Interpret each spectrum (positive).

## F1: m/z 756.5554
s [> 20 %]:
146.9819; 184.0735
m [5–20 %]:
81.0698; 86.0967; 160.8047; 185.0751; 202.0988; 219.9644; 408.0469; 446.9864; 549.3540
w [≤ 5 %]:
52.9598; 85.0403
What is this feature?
By mass alone: 86.0967 C5H12N+, 81.0698 C6H9+. No confident formula. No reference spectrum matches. It comes off at 8.1 min.

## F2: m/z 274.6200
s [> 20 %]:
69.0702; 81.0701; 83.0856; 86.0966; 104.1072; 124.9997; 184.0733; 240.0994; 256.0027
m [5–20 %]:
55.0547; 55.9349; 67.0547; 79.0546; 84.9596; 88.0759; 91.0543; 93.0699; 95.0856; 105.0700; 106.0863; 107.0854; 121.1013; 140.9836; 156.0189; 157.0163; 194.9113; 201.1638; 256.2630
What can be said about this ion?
By mass alone: 69.0702 C5H9+, 67.0547 C5H7+, 55.0547 C4H7+. No confident formula. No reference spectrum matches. It comes off at 5.8 min.

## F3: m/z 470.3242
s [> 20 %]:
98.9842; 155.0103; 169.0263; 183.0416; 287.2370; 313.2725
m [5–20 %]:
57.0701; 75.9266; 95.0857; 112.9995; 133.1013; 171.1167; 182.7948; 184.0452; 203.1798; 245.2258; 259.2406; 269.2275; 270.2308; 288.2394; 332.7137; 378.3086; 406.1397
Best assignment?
Tentative composition C22H49NO7P+. Confidence 0.57. It comes off at 7.5 min.
Peak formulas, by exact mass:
  57.0701 = C4H9+
  95.0857 = C7H11+
  98.9842 = H4O4P+
  112.9995 = CH6O4P+
  133.1013 = C10H13+
  155.0103 = C3H8O5P+
  169.0263 = C4H10O5P+
  171.1167 = C13H15+
  183.0416 = C5H12O5P+
  203.1798 = C15H23+
  245.2258 = C18H29+
  287.2370 = C20H31O+

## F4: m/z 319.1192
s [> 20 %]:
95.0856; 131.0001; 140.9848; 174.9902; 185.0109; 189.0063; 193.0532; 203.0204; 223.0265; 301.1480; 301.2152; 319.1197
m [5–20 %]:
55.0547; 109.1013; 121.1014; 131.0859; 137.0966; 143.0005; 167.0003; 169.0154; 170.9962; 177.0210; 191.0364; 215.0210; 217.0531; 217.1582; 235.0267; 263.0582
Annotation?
By mass alone: 137.0966 C9H13O+, 131.0859 C10H11+, 121.1014 C9H13+, 109.1013 C8H13+, 95.0856 C7H11+, 55.0547 C4H7+. No confident formula. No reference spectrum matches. It comes off at 5.8 min.

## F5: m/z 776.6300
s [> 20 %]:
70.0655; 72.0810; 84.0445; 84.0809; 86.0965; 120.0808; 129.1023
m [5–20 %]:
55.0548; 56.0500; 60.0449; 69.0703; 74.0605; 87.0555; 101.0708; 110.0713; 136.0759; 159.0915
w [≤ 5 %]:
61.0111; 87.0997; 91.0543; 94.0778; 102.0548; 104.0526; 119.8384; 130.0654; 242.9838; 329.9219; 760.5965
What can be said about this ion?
By mass alone: 159.0915 C10H11N2+, 136.0759 C8H10NO+, 129.1023 C6H13N2O+, 120.0808 C8H10N+, 110.0713 C5H8N3+, 101.0708 C4H9N2O+, 87.0555 C3H7N2O+, 86.0965 C5H12N+, 84.0809 C5H10N+, 84.0445 C4H6NO+, 74.0605 C3H8NO+, 72.0810 C4H10N+, 70.0655 C4H8N+, 69.0703 C5H9+, 60.0449 C2H6NO+, 56.0500 C3H6N+, 55.0548 C4H7+. No confident formula. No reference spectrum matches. It comes off at 5.5 min.

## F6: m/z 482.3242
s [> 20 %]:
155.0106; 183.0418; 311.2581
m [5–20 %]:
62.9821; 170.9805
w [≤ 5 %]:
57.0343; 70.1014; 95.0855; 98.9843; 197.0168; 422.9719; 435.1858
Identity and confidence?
[M+NH4]+ of C23H45O7P; a weak lead is CCCCCCCCC=CCCCCCCCC(=O)OCC(O)COP(=O)(O)OCC or something close to it. Class: Glycerophospholipids. Confidence 0.51. It comes off at 7.7 min.
Peak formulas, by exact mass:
  98.9843 = H4O4P+
  155.0106 = C3H8O5P+
  183.0418 = C5H12O5P+
  311.2581 = C19H35O3+
Chance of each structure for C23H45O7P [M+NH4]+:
  0.08 CCCCCCCCC=CCCCCCCCC(=O)OCC(O)COP(=O)(O)OCC
  0.07 CCCCCCCCC=CCCCCCCCC(=O)OCC(O)COP(=O)(OC)OC
  0.85 none of these

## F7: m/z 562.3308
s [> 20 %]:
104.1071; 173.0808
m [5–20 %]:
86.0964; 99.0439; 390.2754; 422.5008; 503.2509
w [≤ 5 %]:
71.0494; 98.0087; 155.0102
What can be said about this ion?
By mass alone: 104.1071 C5H14NO+, 99.0439 C5H7O2+, 86.0964 C5H12N+. Tentative formulas, best first: C31H49NO6P+ 0.11. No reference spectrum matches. It comes off at 6.9 min.

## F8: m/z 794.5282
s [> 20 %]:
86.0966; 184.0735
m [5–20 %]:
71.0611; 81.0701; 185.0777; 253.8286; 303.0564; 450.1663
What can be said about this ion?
Likely the lipid PC 36:6;O (C44H76NO9P, [M+H]+). Confidence 0.84. It comes off at 8.4 min.
Peak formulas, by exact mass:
  81.0701 = C6H9+
  86.0966 = C5H12N+
  184.0735 = C5H15NO4P+

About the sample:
Source: Mus musculus
Mass spectrometer: Q Exactive
Preparation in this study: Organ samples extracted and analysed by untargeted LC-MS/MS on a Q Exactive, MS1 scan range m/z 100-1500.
Sex: female
Material: lung
Title: ABX 3D Mouse Plates 22-28
Tags: 3DMouse
